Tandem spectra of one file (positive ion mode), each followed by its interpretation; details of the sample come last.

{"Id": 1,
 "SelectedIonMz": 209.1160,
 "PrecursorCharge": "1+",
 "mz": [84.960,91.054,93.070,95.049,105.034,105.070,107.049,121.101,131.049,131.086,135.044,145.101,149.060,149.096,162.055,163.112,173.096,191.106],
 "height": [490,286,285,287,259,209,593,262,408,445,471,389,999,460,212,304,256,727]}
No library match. No confident formula. Mass differences fit H2O to 191.106. Small ions: 149.096 C10H13O+, 145.101 C11H13+, 131.086 C10H11+, 121.101 C9H13+, 105.070 C8H9+, 93.070 C7H9+, 91.054 C7H7+. Commonly read as 91.054 (benzyl or tropylium), though other structures fit. Elutes at 1.9 min.

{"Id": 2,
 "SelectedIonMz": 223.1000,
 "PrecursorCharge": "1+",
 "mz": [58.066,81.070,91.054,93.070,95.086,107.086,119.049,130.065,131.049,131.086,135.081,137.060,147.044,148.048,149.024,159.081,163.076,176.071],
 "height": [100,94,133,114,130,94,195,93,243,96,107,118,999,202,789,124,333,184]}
Ion formula probably C9H19O4S+. The call may need more than this one scan. Much of the strong signal is not assigned to this ion. Elutes at 1.9 min.

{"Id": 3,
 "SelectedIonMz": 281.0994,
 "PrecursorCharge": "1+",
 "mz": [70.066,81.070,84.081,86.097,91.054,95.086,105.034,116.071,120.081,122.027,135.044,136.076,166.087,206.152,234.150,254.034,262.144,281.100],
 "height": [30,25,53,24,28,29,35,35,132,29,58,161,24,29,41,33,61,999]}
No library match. No confident formula. Small ions: 120.081 C8H10N+, 116.071 C5H10NO2+, 95.086 C7H11+, 91.054 C7H7+, 86.097 C5H12N+, 84.081 C5H10N+, 81.070 C6H9+, 70.066 C4H8N+. Commonly read as 120.081 (phenylalanine immonium), 91.054 (benzyl or tropylium), 86.097 (leucine or isoleucine immonium), though other structures fit. Elutes at 1.9 min.

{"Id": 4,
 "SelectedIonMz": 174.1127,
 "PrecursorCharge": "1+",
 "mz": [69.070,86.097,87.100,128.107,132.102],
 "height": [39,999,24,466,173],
 "assignment": ["","C5H12N+","","C7H14NO+","C6H14NO2+"]}
[M+H]+ of C8H15NO3; a weak lead is N-acetyl-l-leucine, CC(=O)NC(CC(C)C)C(=O)O or something close to it. Class: Carboxylic acids and derivatives. (p = 0.63). Elutes at 1.9 min.
Possible structures for C8H15NO3 [M+H]+ (probability): 0.63 N-acetyl-l-leucine, CC(=O)NC(CC(C)C)C(=O)O; 0.06 N-Acetyl-allo-isoleucine, CCC(C)C(NC(C)=O)C(=O)O; 0.06 N-acetyl-d-norleucine, CCCCC(NC(C)=O)C(=O)O; 0.25 something else

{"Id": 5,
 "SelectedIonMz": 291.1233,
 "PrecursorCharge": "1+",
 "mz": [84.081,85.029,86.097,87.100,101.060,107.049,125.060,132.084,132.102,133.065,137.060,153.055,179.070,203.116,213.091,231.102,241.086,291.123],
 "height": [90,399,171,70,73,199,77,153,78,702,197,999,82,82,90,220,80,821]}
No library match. No confident formula. Mass differences fit C2H4O2 to 231.102. Small ions: 153.055 C8H9O3+, 86.097 C5H12N+, 85.029 C4H5O2+, 84.081 C5H10N+. Commonly read as 86.097 (leucine or isoleucine immonium), though other structures fit. Elutes at 1.9 min.

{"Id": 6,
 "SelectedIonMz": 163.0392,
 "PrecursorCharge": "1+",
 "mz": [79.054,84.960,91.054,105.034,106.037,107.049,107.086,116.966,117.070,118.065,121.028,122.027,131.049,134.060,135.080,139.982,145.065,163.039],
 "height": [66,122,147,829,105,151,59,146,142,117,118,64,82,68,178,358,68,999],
 "assignment": ["C6H7+","","C7H7+","C7H5O+","","C7H7O+","","","","","C7H5O2+","","","","","","","C9H7O3+ (precursor)"]}
Likely formula C9H6O3 ([M+H]+, ion C9H7O3+). A better scan would help confirm this. (p = 0.88). Elutes at 1.9 min.

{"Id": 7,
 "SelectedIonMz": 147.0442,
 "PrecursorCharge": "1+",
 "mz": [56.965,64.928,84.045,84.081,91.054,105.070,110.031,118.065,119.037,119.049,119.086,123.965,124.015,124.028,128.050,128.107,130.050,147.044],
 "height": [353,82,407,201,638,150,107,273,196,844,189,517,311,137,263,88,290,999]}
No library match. No confident formula. Mass differences fit CO to 119.049. Small ions: 91.054 C7H7+, 84.081 C5H10N+, 84.045 C4H6NO+. Commonly read as 91.054 (benzyl or tropylium), 84.081 (lysine or pipecolate immonium), 84.045 (glutamate or glutamine fragment), though other structures fit. Elutes at 1.9 min.

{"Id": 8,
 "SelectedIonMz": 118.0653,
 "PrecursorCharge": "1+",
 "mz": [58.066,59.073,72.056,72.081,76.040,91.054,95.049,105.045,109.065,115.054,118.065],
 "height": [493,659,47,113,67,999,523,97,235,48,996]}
Ion formula C8H8N+; adduct and structure open. Elutes at 1.9 min.

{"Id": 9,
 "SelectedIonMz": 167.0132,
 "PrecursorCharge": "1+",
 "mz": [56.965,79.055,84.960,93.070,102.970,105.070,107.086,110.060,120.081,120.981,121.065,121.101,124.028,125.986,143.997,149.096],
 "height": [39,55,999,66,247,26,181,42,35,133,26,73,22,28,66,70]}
Likely inorganic or metal-containing ion. (p = 0.80). Elutes at 1.9 min.

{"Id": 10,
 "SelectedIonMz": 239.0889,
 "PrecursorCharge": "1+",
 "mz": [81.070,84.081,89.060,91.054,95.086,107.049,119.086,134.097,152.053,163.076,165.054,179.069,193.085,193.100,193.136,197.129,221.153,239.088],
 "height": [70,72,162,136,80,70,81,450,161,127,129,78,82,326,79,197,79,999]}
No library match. No confident formula. Small ions: 134.097 C9H12N+, 95.086 C7H11+, 89.060 C4H9O2+, 84.081 C5H10N+, 81.070 C6H9+. Commonly read as 89.060 (polyethylene glycol unit), 84.081 (lysine or pipecolate immonium), though other structures fit. Elutes at 1.9 min.

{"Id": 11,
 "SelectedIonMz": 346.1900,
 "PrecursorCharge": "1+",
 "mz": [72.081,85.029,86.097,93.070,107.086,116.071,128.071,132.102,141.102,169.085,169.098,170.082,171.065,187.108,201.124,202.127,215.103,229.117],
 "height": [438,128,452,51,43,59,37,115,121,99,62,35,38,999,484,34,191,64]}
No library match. No confident formula. Small ions: 132.102 C6H14NO2+, 116.071 C5H10NO2+, 93.070 C7H9+, 86.097 C5H12N+, 85.029 C4H5O2+, 72.081 C4H10N+. Commonly read as 86.097 (leucine or isoleucine immonium), though other structures fit. Elutes at 1.9 min.

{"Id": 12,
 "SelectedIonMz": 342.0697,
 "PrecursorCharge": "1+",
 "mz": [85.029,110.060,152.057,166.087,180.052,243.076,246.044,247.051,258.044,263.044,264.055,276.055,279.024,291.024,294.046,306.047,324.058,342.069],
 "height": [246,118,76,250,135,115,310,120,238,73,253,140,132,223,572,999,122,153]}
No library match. No confident formula. Mass differences fit H2O to 324.058. Small ions: 85.029 C4H5O2+. Elutes at 1.9 min.

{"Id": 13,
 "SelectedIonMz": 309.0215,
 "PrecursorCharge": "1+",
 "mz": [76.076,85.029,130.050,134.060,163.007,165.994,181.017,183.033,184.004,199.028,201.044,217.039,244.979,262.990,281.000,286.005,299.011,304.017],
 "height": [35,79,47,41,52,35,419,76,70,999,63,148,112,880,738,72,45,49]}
Likely calcium adduct ion: CaC11H13N2O4S+. (p = 0.67). Elutes at 1.9 min.

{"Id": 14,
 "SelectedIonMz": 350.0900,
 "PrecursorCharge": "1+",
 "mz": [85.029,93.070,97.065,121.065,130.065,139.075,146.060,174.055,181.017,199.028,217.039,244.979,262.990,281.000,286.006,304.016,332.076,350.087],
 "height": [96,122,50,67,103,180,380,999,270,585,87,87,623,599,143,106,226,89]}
Likely formula C16H15NO8 ([M+H]+, ion C16H16NO8+). Elutes at 1.9 min.

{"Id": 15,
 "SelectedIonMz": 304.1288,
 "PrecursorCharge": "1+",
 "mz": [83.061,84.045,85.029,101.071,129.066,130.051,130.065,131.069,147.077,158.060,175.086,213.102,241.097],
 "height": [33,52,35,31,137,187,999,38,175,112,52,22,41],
 "assignment": ["","C4H6NO+","","","C5H9N2O2+","C5H8NO3+ (*C(CCC(N)=O)C(=O)O)","C9H8N+ indolylmethyl (quinolinium)","","C5H11N2O3+ (*NC(CCC(N)=O)C(=O)O)","C10H8NO+ (*C(=O)Cc1c[nH]c2ccccc12)","C10H11N2O+ (*NC(=O)Cc1c[nH]c2ccccc12)","","C14H13N2O2+"]}
Likely indol-3-ylacetylglutamine, NC(=O)CCC(NC(=O)Cc1c[nH]c2ccccc12)C(=O)O (C15H17N3O4, [M+H]+). Class: Carboxylic acids and derivatives. (p = 0.72). Elutes at 2.0 min.
Possible structures for C15H17N3O4 [M+H]+ (probability): 0.72 indol-3-ylacetylglutamine, NC(=O)CCC(NC(=O)Cc1c[nH]c2ccccc12)C(=O)O; 0.28 something else

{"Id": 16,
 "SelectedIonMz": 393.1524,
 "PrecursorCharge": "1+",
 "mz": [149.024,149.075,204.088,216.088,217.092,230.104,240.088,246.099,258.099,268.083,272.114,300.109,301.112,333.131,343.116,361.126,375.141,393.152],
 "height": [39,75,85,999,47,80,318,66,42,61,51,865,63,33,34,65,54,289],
 "assignment": ["","","C9H10N5O+","C10H10N5O+","","C11H12N5O+","","","","","","C14H14N5O3+","","","","C15H17N6O5+","C16H19N6O5+","C16H21N6O6+ (precursor)"]}
[M+H]+ of C16H20N6O6; best candidate, uncertain: COC(=O)NC(C(=O)OC)C(O)Cc1c(C)nc2n(C)c3nc[nH]c3c(=O)n12. Class: Carboxylic acids and derivatives. (p = 0.67). Elutes at 2.0 min.
Possible structures for C16H20N6O6 [M+H]+ (probability): 0.67 COC(=O)NC(C(=O)OC)C(O)Cc1c(C)nc2n(C)c3nc[nH]c3c(=O)n12; 0.03 COC(=O)NC(CC(O)c1c(C)nc2n(C)c3nc[nH]c3c(=O)n12)C(=O)OC (in silico); 0.30 something else

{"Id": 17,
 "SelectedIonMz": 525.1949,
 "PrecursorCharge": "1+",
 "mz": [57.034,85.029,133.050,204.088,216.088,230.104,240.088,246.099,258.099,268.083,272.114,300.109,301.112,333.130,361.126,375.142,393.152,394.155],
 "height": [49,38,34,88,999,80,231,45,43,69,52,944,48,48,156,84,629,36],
 "assignment": ["C3H5O+","","","C9H10N5O+","C10H10N5O+","C11H12N5O+","","","","","","","","","","","C16H21N6O6+",""]}
[M+H]+ of C21H28N6O10; best candidate, uncertain: COC(=O)NC(C(=O)OC)C(O)Cc1c(C)nc2n(C)c3c(ncn3C3OC(CO)C(O)C3O)c(=O)n12. Class: Purine nucleosides. (p = 0.59). Elutes at 2.0 min.
Possible structures for C21H28N6O10 [M+H]+ (probability): 0.59 COC(=O)NC(C(=O)OC)C(O)Cc1c(C)nc2n(C)c3c(ncn3C3OC(CO)C(O)C3O)c(=O)n12; 0.41 something else

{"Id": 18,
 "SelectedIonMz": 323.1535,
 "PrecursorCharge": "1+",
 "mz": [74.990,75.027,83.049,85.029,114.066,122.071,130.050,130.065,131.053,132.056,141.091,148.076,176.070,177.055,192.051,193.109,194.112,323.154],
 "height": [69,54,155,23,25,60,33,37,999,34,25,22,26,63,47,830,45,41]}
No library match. Tentative formulas, best first: C15H23N4O2S+ (score 0.14, explains 86%). Small ions: 122.071 C6H8N3+, 83.049 C5H7O+. Elutes at 2.0 min.

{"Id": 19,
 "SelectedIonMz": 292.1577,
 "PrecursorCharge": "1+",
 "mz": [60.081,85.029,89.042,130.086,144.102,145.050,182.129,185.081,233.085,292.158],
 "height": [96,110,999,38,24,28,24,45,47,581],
 "assignment": ["C3H10N+","C4H5O2+","C4H9S+","","","","","C9H13O4+","C10H17O4S+","C13H26NO4S+ (precursor)"]}
Ion formula probably C13H26NO4S+. A better scan would help confirm this. (p = 0.76). Elutes at 2.0 min.

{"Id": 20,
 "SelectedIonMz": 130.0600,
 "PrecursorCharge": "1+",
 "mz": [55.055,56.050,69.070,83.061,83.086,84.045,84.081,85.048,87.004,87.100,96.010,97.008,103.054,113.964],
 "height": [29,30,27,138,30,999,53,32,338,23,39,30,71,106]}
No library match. No confident formula. Small ions: 84.045 C4H6NO+, 83.061 C4H7N2+. Commonly read as 84.045 (glutamate or glutamine fragment), though other structures fit. Elutes at 2.0 min.

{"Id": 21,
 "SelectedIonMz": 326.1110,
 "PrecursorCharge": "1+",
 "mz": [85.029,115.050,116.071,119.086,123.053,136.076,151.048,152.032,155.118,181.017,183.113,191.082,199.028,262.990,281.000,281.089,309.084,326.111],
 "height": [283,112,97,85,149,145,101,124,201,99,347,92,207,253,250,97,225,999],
 "assignment": ["C4H5O2+","C4H7N2O2+","C5H10NO2+","C9H11+","C4H8N2NaO+","C8H10NO+","C5H8N2NaO2+","C5H7NNaO3+","","","C9H15N2O2+","C10H11N2O2+","","","","C14H14N2NaO3+","C15H14N2NaO4+","C15H17N3NaO4+ (precursor)"]}
Likely formula C15H17N3O4 ([M+Na]+, ion C15H17N3NaO4+). Class: Carboxylic acids and derivatives. A better scan would help confirm this. (p = 0.88). Elutes at 2.0 min.
Possible structures for C15H17N3O4 [M+Na]+ (probability): 0.32 indol-3-ylacetylglutamine, NC(=O)CCC(NC(=O)Cc1c[nH]c2ccccc12)C(=O)O; 0.68 something else

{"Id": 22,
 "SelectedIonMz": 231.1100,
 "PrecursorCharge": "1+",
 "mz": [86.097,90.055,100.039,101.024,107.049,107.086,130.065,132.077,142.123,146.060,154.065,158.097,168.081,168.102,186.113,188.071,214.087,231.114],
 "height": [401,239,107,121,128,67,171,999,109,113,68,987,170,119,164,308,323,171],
 "assignment": ["","C3H8NO2+","C4H6NO2+","","C7H7O+","C8H11+","C9H8N+","","","C9H8NO+","C11H8N+","C11H12N+","C12H10N+","","","C11H10NO2+","C13H12NO2+","C13H15N2O2+ (precursor)"]}
Ion formula probably C13H15N2O2+. (p = 0.90). Elutes at 2.0 min.

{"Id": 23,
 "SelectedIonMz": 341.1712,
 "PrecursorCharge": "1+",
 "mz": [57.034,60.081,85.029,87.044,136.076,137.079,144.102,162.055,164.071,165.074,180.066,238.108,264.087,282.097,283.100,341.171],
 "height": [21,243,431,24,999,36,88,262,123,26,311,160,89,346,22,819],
 "assignment": ["","C3H10N+","C4H5O2+","","C8H10NO+","","C7H14NO2+","C9H8NO2+","C9H10NO2+","","C9H10NO3+","C12H16NO4+","C13H14NO5+","C13H16NO6+","","C16H25N2O6+ (precursor)"]}
Ion formula probably C16H25N2O6+. (p = 0.66). Elutes at 2.0 min.

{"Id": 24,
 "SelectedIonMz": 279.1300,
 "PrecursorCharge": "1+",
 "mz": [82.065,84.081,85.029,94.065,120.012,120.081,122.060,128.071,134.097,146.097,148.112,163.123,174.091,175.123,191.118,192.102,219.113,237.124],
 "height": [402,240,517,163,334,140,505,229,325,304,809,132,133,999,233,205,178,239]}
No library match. No confident formula. Small ions: 163.123 C10H15N2+, 148.112 C10H14N+, 134.097 C9H12N+, 120.081 C8H10N+, 94.065 C6H8N+, 85.029 C4H5O2+, 84.081 C5H10N+, 82.065 C5H8N+. Commonly read as 84.081 (lysine or pipecolate immonium), though other structures fit. Elutes at 2.0 min.

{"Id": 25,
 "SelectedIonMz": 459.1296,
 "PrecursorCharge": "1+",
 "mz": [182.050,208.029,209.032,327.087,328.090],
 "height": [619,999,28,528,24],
 "assignment": ["C6H8N5S+","C7H6N5OS+","","C11H15N6O4S+ (*n1cnc2c(NC(=O)NC(C(=O)O)C(C)O)nc(SC)nc21)",""]}
Likely CSc1nc(NC(=O)NC(C(=O)O)C(C)O)c2ncn(C3OC(CO)C(O)C3O)c2n1 (C16H22N6O8S, [M+H]+). Class: Purine nucleosides. (p = 0.74). Elutes at 2.0 min.
Possible structures for C16H22N6O8S [M+H]+ (probability): 0.74 CSc1nc(NC(=O)NC(C(=O)O)C(C)O)c2ncn(C3OC(CO)C(O)C3O)c2n1; 0.26 something else

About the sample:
Organism or sample type: Homo sapiens
Instrument: Q Exactive
Study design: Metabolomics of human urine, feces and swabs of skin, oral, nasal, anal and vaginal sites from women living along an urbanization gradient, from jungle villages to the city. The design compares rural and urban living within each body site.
Sample: extract: methanol; method: C18 positive ESI, Q Exactive; material: urine; clinical group: healthy
Study: Amerindians UrbanizationGradient
Keywords: feces, urine, skin, urban
